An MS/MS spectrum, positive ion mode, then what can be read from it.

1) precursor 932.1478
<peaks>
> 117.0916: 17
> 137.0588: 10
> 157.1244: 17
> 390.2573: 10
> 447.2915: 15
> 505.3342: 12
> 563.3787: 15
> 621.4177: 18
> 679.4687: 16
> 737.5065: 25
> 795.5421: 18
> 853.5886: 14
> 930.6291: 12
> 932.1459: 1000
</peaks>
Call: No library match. Formula: undetermined. By mass alone: 117.0916 C6H13O2+. Retention 647 s.

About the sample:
Source given for the study: food metagenome
Instrument: maXis
Preparation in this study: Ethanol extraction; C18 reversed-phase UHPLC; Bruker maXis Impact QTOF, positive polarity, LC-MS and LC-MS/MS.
Study design: Untargeted metabolomics of food samples from an Amazonian community along an urbanization gradient, compared with foods from a New York setting. Foods were extracted in ethanol and profiled by LC-MS/MS; no intervention design.
Sample: method: C18 RP-UHPLC, maXis Impact, positive mode; setting: Amazon food; food: Tuna with manoco; extract: ethanol; material: food
Title: UrbanizationGradient Foods
Repository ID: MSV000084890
